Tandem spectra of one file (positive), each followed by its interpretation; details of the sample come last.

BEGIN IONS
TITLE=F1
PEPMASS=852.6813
283.2598 999 C18H35O2+
337.1089 290
284.2619 260
850.7260 222
135.1143 184 C10H15+
848.7180 166
173.1530 124 C10H21O2+
338.1226 115
556.3324 115 C25H50NO12+
706.5359 107 C38H76NO10+
849.7355 107
850.5991 107
163.0762 102 C10H11O2+
222.1498 102 C13H20NO2+
341.2224 102 C26H29+
511.3751 102 C26H55O9+
640.4412 102
159.1321 98
193.1931 98 C14H25+
269.7258 98
522.1859 98
535.4327 98
137.0974 94
217.1584 94 C15H21O+
323.2998 94
327.7478 94
416.3428 94
427.2488 94
531.3621 94
219.0640 90 C12H11O4+
231.1830 90
396.9043 90
571.3873 90
640.9646 90
648.4257 90
815.5681 90
END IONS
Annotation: Likely formula C46H90O12 ([M+NH4]+, ion C46H94NO12+). A better scan would help confirm this. Estimated probability 0.74. RT = 9.2 min.
Possible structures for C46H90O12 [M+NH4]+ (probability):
0.34 CCCCCCCCCCCCCCCC(=O)OCCOCCOCCOCCOCCOCCOCCOCCOCCOC(=O)CCCCCCCCCCC
0.04 CCCCCCCCCCCCCC(=O)OCCOCCOCCOCCOCCOCCOCCOCCOCCOC(=O)CCCCCCCCCCCCC (in silico)
0.62 none of these

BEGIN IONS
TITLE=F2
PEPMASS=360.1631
163.0739 999 C10H11O2+
105.0323 363 C7H5O+
164.0766 194
153.0959 37
165.0780 31
106.0340 30
104.9803 27
226.1501 26
247.0440 26
305.2141 25
END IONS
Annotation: Tentative composition C16H26NO8+. A better scan would help confirm this. Estimated probability 0.58. RT = 9.4 min

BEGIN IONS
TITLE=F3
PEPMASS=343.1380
163.0733 999 C10H11O2+
105.0314 332 C7H5O+
164.0750 133
273.1877 73
327.0709 73
341.2618 71
209.1501 63 C13H21O2+
155.0923 55
341.4019 49
107.9663 47
309.2247 47
90.0581 45
105.0637 43
261.1062 43
291.1949 43
132.9826 41
227.1676 41
106.0348 39
177.1057 39
211.1242 39
283.1616 39
318.0905 39
187.0007 37
221.1461 37
301.1463 37
END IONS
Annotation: Tentative composition C16H23O8+. This ion alone may not settle the call. Estimated probability 0.58. RT = 9.7 min

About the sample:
Species: Homo sapiens
Mass spectrometer: maXis
Material: skin swab
Study: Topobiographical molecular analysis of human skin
